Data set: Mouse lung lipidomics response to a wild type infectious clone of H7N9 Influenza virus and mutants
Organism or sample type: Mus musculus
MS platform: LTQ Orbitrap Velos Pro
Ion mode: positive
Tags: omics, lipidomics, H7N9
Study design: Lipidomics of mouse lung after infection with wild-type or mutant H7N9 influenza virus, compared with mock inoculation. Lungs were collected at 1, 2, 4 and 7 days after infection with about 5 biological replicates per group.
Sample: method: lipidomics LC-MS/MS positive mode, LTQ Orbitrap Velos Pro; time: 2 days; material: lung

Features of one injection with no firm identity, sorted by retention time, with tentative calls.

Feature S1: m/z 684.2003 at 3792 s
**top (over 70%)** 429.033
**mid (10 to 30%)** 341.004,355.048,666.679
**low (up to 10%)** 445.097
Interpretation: Reads as siloxane background ion. A better scan would help confirm this.

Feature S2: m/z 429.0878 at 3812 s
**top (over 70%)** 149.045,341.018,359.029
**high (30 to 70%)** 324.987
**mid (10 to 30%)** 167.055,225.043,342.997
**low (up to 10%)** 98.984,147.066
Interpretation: Reads as siloxane background ion.

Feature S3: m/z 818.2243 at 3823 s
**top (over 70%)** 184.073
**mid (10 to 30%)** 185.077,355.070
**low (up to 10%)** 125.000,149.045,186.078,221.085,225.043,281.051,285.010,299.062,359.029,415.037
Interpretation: Reads as siloxane background ion.

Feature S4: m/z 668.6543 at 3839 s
**top (over 70%)** 282.279 [C18H36NO+],300.290 [C18H38NO2+],650.644 [C42H84NO3+ loss of H2O]
**high (30 to 70%)** 264.269 [C18H34N+]
**mid (10 to 30%)** 265.253 [C18H33O+],311.294 [C20H39O2+],312.298,318.300 [C18H40NO3+],368.389 [C24H50NO+],632.634 [C42H82NO2+ loss of 2 H2O]
**low (up to 10%)** 95.086 [C7H11+],97.101 [C7H13+],109.101 [C8H13+],252.269 [C17H34N+],270.279,283.264,313.301
Interpretation: A weak lead: Cer 42:0;O3, C42H85NO4, [M+H]+.

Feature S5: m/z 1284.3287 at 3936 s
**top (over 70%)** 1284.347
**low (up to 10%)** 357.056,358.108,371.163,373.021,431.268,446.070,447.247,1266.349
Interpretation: Best ion formula, uncertain: C63H58Cl2N9O17+. What was isolated is the M+2 isotope of that ion.

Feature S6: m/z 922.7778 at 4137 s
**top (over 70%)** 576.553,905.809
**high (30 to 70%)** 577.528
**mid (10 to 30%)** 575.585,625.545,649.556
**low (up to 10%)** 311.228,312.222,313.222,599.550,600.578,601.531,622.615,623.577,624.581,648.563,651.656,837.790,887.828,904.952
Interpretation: Best ion formula, uncertain: C57H105NNaO6+. Another ion of the same compound would help confirm this.

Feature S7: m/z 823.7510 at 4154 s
**top (over 70%)** 549.479,550.485 [C34H64NO4+],551.495,577.510
**high (30 to 70%)** 95.086 [C7H11+],109.101 [C8H13+],523.464,524.470 [C32H62NO4+],525.480,526.482 [C32H64NO4+],548.475,552.497 [C34H66NO4+],576.505,578.514 [C36H68NO4+],640.600
**mid (10 to 30%)** 96.089,97.101 [C7H13+],98.105,110.105,111.117 [C8H15+],121.101 [C9H13+],123.117 [C9H15+],135.117 [C10H15+],136.120,184.074 [C9H12O4+•],212.208,238.226,522.460
Interpretation: Best ion formula, uncertain: C50H99N2O6+.

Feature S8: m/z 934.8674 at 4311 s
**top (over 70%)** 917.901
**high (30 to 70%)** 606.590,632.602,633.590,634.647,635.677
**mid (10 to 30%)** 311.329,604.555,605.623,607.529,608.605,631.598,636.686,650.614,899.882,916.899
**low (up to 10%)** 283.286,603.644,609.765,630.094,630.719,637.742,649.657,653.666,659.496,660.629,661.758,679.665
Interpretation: Best ion formula, uncertain: C59H114NO6+. What was isolated is the M+2 isotope of that ion.

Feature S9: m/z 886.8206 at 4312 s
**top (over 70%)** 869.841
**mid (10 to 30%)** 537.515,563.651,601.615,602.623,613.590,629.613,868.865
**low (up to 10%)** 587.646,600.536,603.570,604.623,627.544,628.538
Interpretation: Best ion formula, uncertain: C57H108NO5+. Another ion of the same compound would help confirm this.

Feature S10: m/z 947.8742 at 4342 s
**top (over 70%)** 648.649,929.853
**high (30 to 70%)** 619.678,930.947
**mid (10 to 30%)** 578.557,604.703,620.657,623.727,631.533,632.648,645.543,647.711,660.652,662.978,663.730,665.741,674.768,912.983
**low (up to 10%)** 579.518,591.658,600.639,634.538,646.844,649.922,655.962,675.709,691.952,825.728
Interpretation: Best ion formula, uncertain: C59H115N2O6+. Another ion of the same compound would help confirm this.

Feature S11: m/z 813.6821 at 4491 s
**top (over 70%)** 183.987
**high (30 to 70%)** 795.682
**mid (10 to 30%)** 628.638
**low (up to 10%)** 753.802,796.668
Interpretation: Best ion formula, uncertain: C47H94N2O6P+.

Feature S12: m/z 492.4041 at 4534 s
**top (over 70%)** 100.112
**high (30 to 70%)** 149.023 [C8H5O3+]
**low (up to 10%)** 137.097 [C9H13O+],206.003,268.109,389.902,446.478
Interpretation: Best ion formula, uncertain: C30H54NO4+.

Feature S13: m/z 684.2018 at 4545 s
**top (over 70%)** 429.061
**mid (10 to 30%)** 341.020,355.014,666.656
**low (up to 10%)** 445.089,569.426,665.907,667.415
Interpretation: Reads as siloxane background ion. A better scan would help confirm this.

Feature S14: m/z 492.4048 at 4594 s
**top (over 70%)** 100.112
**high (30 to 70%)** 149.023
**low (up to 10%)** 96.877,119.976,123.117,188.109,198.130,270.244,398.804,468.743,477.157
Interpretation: Fragments with one fitting formula: 123.117 C9H15+, 100.112 C6H14N+. No confident formula. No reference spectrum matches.

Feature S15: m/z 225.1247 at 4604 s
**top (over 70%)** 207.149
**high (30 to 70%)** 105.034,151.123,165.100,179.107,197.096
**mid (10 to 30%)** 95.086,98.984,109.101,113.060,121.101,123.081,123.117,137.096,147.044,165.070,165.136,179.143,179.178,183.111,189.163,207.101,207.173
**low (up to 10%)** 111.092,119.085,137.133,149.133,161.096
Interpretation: Fragments with one fitting formula: 151.123 C9H15N2+, 149.133 C11H17+, 137.133 C10H17+, 137.096 C9H13O+, 123.117 C9H15+, 123.081 C8H11O+, 121.101 C9H13+, 119.085 C9H11+, 113.060 C6H9O2+, 111.092 C6H11N2+, 109.101 C8H13+, 95.086 C7H11+. No confident formula. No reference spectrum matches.

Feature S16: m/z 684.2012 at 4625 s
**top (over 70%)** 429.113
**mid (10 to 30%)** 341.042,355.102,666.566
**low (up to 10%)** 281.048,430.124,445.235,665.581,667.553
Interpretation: Reads as siloxane background ion. A better scan would help confirm this.

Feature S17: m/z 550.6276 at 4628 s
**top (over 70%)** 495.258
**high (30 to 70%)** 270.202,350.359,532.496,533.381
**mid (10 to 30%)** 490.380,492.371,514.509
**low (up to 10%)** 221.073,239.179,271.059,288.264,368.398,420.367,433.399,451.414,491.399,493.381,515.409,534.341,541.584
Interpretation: Best ion formula, uncertain: C38H80N+.

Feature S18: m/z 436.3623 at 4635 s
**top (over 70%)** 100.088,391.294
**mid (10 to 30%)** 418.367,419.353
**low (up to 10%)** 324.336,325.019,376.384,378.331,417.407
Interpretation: Candidate ion formulas, none certain: C23H50NO6+ (score 0.15, explains 34%). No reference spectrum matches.

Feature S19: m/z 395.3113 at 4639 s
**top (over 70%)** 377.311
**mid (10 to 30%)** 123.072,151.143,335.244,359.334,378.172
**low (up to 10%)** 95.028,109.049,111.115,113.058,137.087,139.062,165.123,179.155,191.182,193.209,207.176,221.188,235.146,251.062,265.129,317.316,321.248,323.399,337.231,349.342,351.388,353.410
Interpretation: Mass differences fit HCl to 359.334. Fragments with one fitting formula: 165.123 C6H17N2O3+, 109.049 C3H9O4+. No confident formula. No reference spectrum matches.
